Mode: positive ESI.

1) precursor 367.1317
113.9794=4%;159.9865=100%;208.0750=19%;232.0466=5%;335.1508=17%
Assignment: Composition C17H23N2O5S+; not identified further. This scan alone may not settle the call. It comes off at 2.8 min.

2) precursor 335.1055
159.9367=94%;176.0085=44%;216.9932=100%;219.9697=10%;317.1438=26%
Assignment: Composition C16H19N2O4S+; not identified further. This scan alone may not settle the call. Some main peaks are unassigned, so the spectrum may be mixed. It comes off at 2.8 min.

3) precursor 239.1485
133.0858=100% = C6H13O3+;151.0965=8% = C6H15O4+;177.1120=13% = C8H17O4+;195.1227=9% = C8H19O5+;239.1490=23% = C10H23O6+ precursor
Assignment: [M+H]+ of C10H22O6; best candidate, uncertain: pentaethylene glycol, OCCOCCOCCOCCOCCO. Estimated probability 0.68. It comes off at 2.9 min.
Ranked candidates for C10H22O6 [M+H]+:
pentaethylene glycol, OCCOCCOCCOCCOCCO (0.68)
not listed (0.32)

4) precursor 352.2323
95.0852=20% = C7H11+;97.0644=71% = C6H9O+;99.0437=43% = C5H7O2+;101.0596=24% = C5H9O2+;111.0802=37% = C7H11O+;113.0595=100% = C6H9O2+;116.0705=16%;116.9204=8%;123.0800=21% = C8H11O+;131.0701=62% = C6H11O3+;138.9930=7%;139.0750=9% = C8H11O2+;160.0428=26%;184.1035=7%;202.7660=7%;229.0463=7%;240.8481=7%;282.1593=8%;302.8615=7%;306.2042=13%;323.9483=7%;334.1966=8%
Assignment: C16H34NO7+; most likely C16H30O7 as [M+NH4]+. No structure assigned. Estimated probability 0.83. It comes off at 3.2 min.

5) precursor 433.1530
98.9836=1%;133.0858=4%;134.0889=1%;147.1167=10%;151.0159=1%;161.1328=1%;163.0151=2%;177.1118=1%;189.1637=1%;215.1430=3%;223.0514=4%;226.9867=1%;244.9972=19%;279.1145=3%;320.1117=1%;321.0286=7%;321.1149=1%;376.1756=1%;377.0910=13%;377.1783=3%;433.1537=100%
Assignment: Precursor loses C4H8 to 377.0910. Low-mass fragments fit 161.1328 C12H17+, 147.1167 C11H15+, 133.0858 C6H13O3+. Tentative formulas, best first: C24H27NaO4P+ 0.08. It comes off at 3.2 min.

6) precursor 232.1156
144.1017=6% = C7H14NO2+;173.0808=80% = C8H13O4+;174.1277=3%;232.1152=100% = C8H19NNaO5+ precursor
Assignment: Ion formula probably C8H19NNaO5+. This ion alone may not settle the call. Estimated probability 0.70. It comes off at 3.4 min.

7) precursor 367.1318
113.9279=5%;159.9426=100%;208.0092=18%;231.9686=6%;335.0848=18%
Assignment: Composition C17H23N2O5S+; not identified further. This scan alone may not settle the call. Some main peaks are unassigned, so the spectrum may be mixed. It comes off at 3.8 min.

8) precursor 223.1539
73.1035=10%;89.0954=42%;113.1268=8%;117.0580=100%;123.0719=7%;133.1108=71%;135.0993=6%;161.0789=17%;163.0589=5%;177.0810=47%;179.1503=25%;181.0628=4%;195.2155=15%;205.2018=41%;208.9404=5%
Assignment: Composition C10H23O5+; not identified further. This scan alone may not settle the call. Some main peaks are unassigned, so the spectrum may be mixed. It comes off at 4.0 min.

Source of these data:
Species: Homo sapiens
Acquired on: LTQ Orbitrap Velos
Time: 12 hours
Treatment: MERS-CoV expressing RFP infection
Method: lipidomics, positive mode
Material: Calu-3 2B4 cells
Dataset: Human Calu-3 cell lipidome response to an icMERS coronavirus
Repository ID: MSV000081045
